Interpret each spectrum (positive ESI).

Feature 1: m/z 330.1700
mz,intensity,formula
133.065,100,C9H9O+ (C10H15NO3 lost)
163.075,52,C10H11O2+ (C9H13NO2 lost)
105.070,43,C8H9+
107.050,37,C7H7O+
121.065,30,C8H9O+
98.985,21,
159.080,21,C11H11O+ (C8H13NO3 lost)
189.091,18,C12H13O2+ (C7H11NO2 lost)
145.065,13,C10H9O+ (C9H15NO3 lost)
147.080,13,C10H11O+ (C9H13NO3 lost)
177.091,9,C11H13O2+ (C8H11NO2 lost)
131.049,8,C9H7O+ (C10H17NO3 lost)
91.055,8,C7H7+
171.081,7,C12H11O+ (C7H13NO3 lost)
131.086,6,C10H11+ (C9H13NO4 lost)
135.080,5,C9H11O+ (C10H13NO3 lost)
207.102,4,C12H15O3+ (C7H9NO lost)
109.065,4,
117.070,4,
115.054,3,
119.049,3,
121.028,3,
Best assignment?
[M+NH4]+ of C19H20O4; a weak lead is c1cc(OCC2CO2)ccc1Cc1ccc(OCC2CO2)cc1 or something close to it. Class: Benzene and substituted derivatives. (p = 0.57). Elutes at 32.2 min.
Chance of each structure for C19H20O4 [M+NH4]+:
  c1cc(OCC2CO2)ccc1Cc1ccc(OCC2CO2)cc1, p=0.18
  c1ccc(OCC2CO2)c(Cc2ccccc2OCC2CO2)c1, p=0.12
  c1ccc(OCC2CO2)c(Cc2ccc(OCC3CO3)cc2)c1, p=0.07
  something else, p=0.63

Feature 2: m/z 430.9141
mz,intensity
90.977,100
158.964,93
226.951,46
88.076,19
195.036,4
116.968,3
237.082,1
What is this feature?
Reads as salt cluster ion (C6H6O12Na7+). (p = 0.84). Elutes at 32.2 min.

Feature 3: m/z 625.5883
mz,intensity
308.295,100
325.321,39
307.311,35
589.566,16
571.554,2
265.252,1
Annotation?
Composition C38H77N2O4+; not identified further. Elutes at 32.2 min.

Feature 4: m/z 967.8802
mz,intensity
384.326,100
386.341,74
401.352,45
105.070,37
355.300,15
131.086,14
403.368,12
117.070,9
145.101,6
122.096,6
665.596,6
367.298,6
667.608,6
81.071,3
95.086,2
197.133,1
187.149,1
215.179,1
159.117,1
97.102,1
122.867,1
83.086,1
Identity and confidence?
By mass alone: 145.101 C11H13+, 131.086 C10H11+, 122.096 C8H12N+, 117.070 C9H9+, 105.070 C8H9+. No confident formula. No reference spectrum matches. Elutes at 32.2 min.

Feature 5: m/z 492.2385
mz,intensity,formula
163.075,100,C10H11O2+
133.065,86,C9H9O+
107.049,54,C7H7O+
145.065,48,C10H9O+
105.070,46,C8H9+
121.065,28,C8H9O+
159.081,28,C11H11O+
189.091,20,C12H13O2+
147.080,17,C10H11O+
171.081,13,C12H11O+
91.055,12,C7H7+
131.085,10,C10H11+
177.090,8,
131.049,7,C9H7O+
295.133,7,
265.121,7,
239.106,6,
115.054,6,C9H7+
251.105,4,
277.121,4,
117.070,4,
119.049,3,
What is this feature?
Likely formula C29H30O6 ([M+NH4]+, ion C29H34NO6+). Class: Benzene and substituted derivatives. (p = 0.99). Elutes at 32.3 min.
Chance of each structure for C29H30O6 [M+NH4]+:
  c1ccc(OCC2CO2)c(Cc2cccc(Cc3ccccc3OCC3CO3)c2OCC2CO2)c1, p=0.09
  CC(c1ccc(OCC2CO2)cc1)(c1ccc(OCC2CO2)cc1)c1ccc(OCC2CO2)cc1, p=0.06
  c1cc(OCC2CO2)ccc1Cc1ccc(Cc2ccc(OCC3CO3)cc2)c(OCC2CO2)c1, p=0.04
  something else, p=0.81

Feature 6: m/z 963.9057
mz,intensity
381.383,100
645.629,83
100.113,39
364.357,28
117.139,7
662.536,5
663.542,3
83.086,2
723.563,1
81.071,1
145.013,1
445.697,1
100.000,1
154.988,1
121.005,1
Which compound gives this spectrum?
By mass alone: 117.139 C6H17N2+, 100.113 C6H14N+. No confident formula. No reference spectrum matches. Elutes at 32.3 min.

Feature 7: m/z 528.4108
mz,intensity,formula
89.060,100,C4H9O2+
133.086,70,C6H13O3+
85.102,40,C6H13+
177.112,15,C8H17O4+
107.050,8,C7H7O+
83.086,7,C6H11+
133.064,7,C9H9O+
87.045,4,C4H7O2+
141.164,3,
117.091,3,
99.117,2,
511.389,2,
223.987,2,
77.949,2,
Annotation?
[M+NH4]+ of C26H54O9; a weak lead is CCCCCCCCCCOCCOCCOCCOCCOCCOCCOCCOCCO or something close to it. Class: Organooxygen compounds. (p = 0.52). Elutes at 32.3 min.
Chance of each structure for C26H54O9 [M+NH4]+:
  CCCCCCCCCCOCCOCCOCCOCCOCCOCCOCCOCCO, p=0.47
  CC(C)CCCCCCCOCCOCCOCCOCCOCCOCCOCCOCCO, p=0.08
  CCCCCC(CCC)COCCOCCOCCOCCOCCOCCOCCOCCO, p=0.04
  something else, p=0.41

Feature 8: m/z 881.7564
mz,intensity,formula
881.756,100,C55H102NaO6+ (precursor)
599.501,22,
577.520,18,
625.514,8,
603.533,6,
95.086,5,C7H11+
83.086,4,C6H11+
97.102,4,C7H13+
81.071,4,C6H9+
109.101,3,C8H13+
121.101,2,C9H13+
85.102,1,C6H13+
265.253,1,
149.132,1,C11H17+
135.117,1,C10H15+
111.116,1,
107.086,1,
854.185,1,
79.055,1,
Best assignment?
Composition C55H102NaO6+; not identified further. Class: Glycerolipids. (p = 0.98). Elutes at 32.3 min.

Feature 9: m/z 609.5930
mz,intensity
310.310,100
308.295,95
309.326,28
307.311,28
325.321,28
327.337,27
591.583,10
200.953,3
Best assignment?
Composition C38H77N2O3+; not identified further. Elutes at 32.3 min.

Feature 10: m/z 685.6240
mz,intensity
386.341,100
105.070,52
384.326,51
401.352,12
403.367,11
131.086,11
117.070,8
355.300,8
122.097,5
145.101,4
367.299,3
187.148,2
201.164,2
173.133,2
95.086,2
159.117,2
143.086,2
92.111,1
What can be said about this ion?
Tentative composition C44H81N2O3+. Elutes at 32.4 min.

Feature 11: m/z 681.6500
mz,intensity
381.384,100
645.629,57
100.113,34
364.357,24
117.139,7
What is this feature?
Composition C42H85N2O4+; not identified further. Elutes at 32.4 min.

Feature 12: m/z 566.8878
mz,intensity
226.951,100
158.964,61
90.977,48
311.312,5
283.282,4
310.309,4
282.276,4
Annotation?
Reads as inorganic or metal-containing ion. (p = 0.80). Elutes at 32.4 min.

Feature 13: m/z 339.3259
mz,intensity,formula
247.242,100,
135.117,72,C10H15+
83.086,71,C6H11+
97.102,67,C7H13+
265.253,64,
95.086,63,C7H11+
149.133,61,C11H17+ (C11H26O2 lost)
121.101,60,C9H13+
81.071,54,C6H9+
85.102,45,C6H13+
163.148,44,C12H19+ (C10H24O2 lost)
109.102,42,C8H13+
153.127,39,C10H17O+ (C12H26O lost)
107.086,37,C8H11+
139.112,37,C9H15O+
97.065,33,C6H9O+
125.096,32,C8H13O+
177.164,31,C13H21+ (C9H22O2 lost)
111.117,31,C8H15+
111.081,27,C7H11O+
191.179,26,
167.143,26,C11H19O+ (C11H24O lost)
Best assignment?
Composition C22H43O2+; not identified further. Class: Fatty Acyls. (p = 1.00). Elutes at 32.4 min.

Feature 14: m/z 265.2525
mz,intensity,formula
265.252,100,C18H33O+ (precursor)
247.242,82,
95.086,76,C7H11+ (C11H22O lost)
83.086,65,C6H11+ (C12H22O lost)
97.102,63,C7H13+ (C11H20O lost)
81.071,60,C6H9+ (C12H24O lost)
135.117,53,C10H15+ (C8H18O lost)
121.101,52,C9H13+ (C9H20O lost)
109.102,46,C8H13+ (C10H20O lost)
149.132,42,C11H17+ (C7H16O lost)
111.117,31,C8H15+ (C10H18O lost)
163.148,28,C12H19+ (C6H14O lost)
107.086,27,C8H11+ (C10H22O lost)
93.070,26,C7H9+ (C11H24O lost)
123.117,23,C9H15+ (C9H18O lost)
177.091,20,
177.164,19,C13H21+ (C5H12O lost)
191.179,15,C14H23+ (C4H10O lost)
137.132,13,C10H17+ (C8H16O lost)
97.065,13,C6H9O+ (C12H24 lost)
79.055,11,C6H7+ (C12H26O lost)
151.148,11,C11H19+ (C7H14O lost)
Best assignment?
Composition C18H33O+; not identified further. (p = 1.00). Elutes at 32.4 min.

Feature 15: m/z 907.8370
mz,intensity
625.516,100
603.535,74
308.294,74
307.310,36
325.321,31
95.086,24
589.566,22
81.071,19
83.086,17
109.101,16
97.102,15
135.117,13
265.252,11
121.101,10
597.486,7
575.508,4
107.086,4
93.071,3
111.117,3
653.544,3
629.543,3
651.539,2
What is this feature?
By mass alone: 135.117 C10H15+, 121.101 C9H13+, 109.101 C8H13+, 97.102 C7H13+, 95.086 C7H11+, 83.086 C6H11+, 81.071 C6H9+. No confident formula. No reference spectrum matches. Elutes at 32.5 min.

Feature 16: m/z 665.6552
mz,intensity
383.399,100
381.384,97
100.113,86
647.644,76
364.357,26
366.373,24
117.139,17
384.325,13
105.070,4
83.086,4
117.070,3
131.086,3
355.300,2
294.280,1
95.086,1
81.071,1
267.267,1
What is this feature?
Likely formula C42H84N2O3 ([M+H]+, ion C42H85N2O3+). Elutes at 32.5 min.

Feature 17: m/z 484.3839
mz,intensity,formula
89.060,100,C4H9O2+
133.086,70,C6H13O3+
85.102,47,C6H13+
177.112,21,
83.086,8,C6H11+
141.163,7,C10H21+
327.201,5,
87.044,3,
99.117,3,
185.190,2,
117.091,2,
273.243,2,
101.060,1,
107.071,1,
467.360,1,
428.033,1,
396.358,1,
132.930,1,
Identity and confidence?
[M+NH4]+ of C24H50O8; a weak lead is CCCCCCCCCCOCCOCCOCCOCCOCCOCCOCCO or something close to it. Class: Organooxygen compounds. (p = 0.53). Elutes at 32.5 min.
Chance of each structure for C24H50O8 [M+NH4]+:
  CCCCCCCCCCOCCOCCOCCOCCOCCOCCOCCO, p=0.53
  something else, p=0.47

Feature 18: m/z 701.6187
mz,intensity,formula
384.326,100,
401.352,38,
105.070,20,C8H9+
131.086,17,C10H11+
355.299,15,
117.070,12,C9H9+
145.101,7,C11H13+
665.599,7,C44H77N2O2+ (2 H2O lost)
367.299,6,
201.163,3,
187.147,3,
173.133,3,
159.117,2,
122.097,2,
215.179,2,
143.086,2,
81.071,2,
Identity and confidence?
Tentative composition C44H81N2O4+. Class: Fatty Acyls. (p = 0.67). Elutes at 32.5 min.
Chance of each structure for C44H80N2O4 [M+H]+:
  CCCCCCC(O)CCCCCCCCCCC(=O)NCc1cccc(CNC(=O)CCCCCCCCCCC(O)CCCCCC)c1, p=0.42
  something else, p=0.58

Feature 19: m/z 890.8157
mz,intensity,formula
591.535,100,
95.086,35,C7H11+
603.533,34,
81.071,25,C6H9+
83.086,21,C6H11+
109.102,19,C8H13+
97.102,18,C7H13+
265.253,12,C18H33O+
123.117,11,C9H15+
135.117,10,C10H15+
121.101,10,C9H13+
111.117,6,C8H15+
107.086,5,C8H11+
85.102,5,C6H13+
247.242,4,
93.070,4,
563.502,3,
137.132,2,
79.055,2,
309.298,2,
165.164,2,
339.291,2,
Best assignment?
Composition C56H108NO6+; not identified further. Class: Glycerolipids. (p = 1.00). Elutes at 32.5 min.

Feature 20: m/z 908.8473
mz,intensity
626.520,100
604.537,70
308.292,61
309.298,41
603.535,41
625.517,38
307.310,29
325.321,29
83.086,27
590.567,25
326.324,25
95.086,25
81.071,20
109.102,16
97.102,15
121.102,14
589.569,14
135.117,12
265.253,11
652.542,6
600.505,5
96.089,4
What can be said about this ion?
By mass alone: 135.117 C10H15+, 121.102 C9H13+, 109.102 C8H13+, 97.102 C7H13+, 95.086 C7H11+, 83.086 C6H11+, 81.071 C6H9+. No confident formula. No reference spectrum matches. Elutes at 32.5 min.

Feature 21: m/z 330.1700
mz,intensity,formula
133.065,100,C9H9O+ (C10H15NO3 lost)
163.075,54,C10H11O2+ (C9H13NO2 lost)
107.050,48,C7H7O+
105.070,42,C8H9+
121.065,34,C8H9O+
159.080,22,C11H11O+ (C8H13NO3 lost)
98.985,18,
189.091,17,C12H13O2+ (C7H11NO2 lost)
145.065,15,C10H9O+ (C9H15NO3 lost)
147.080,12,C10H11O+ (C9H13NO3 lost)
177.091,9,C11H13O2+ (C8H11NO2 lost)
171.081,8,C12H11O+ (C7H13NO3 lost)
131.049,7,C9H7O+ (C10H17NO3 lost)
91.055,7,C7H7+
131.086,6,C10H11+ (C9H13NO4 lost)
135.080,5,C9H11O+ (C10H13NO3 lost)
207.102,4,
119.049,3,
330.169,3,C19H24NO4+ (precursor)
237.092,3,
117.070,2,
109.065,2,
Which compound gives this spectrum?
[M+NH4]+ of C19H20O4; a weak lead is c1cc(OCC2CO2)ccc1Cc1ccc(OCC2CO2)cc1 or something close to it. Class: Benzene and substituted derivatives. (p = 0.57). Elutes at 32.5 min.
Chance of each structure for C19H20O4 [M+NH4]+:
  c1cc(OCC2CO2)ccc1Cc1ccc(OCC2CO2)cc1, p=0.18
  c1ccc(OCC2CO2)c(Cc2ccccc2OCC2CO2)c1, p=0.12
  c1ccc(OCC2CO2)c(Cc2ccc(OCC3CO3)cc2)c1, p=0.07
  something else, p=0.63

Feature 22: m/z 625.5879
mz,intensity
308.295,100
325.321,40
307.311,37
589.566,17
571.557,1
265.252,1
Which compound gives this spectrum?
Composition C38H77N2O4+; not identified further. Elutes at 32.5 min.

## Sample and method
Sample origin: Homo sapiens
Instrument: Exactive (Thermo Scientific)
Treatment: untreated control
Extract: chloroform/methanol
Strain: HepG2
Material: hepatoma cells
Data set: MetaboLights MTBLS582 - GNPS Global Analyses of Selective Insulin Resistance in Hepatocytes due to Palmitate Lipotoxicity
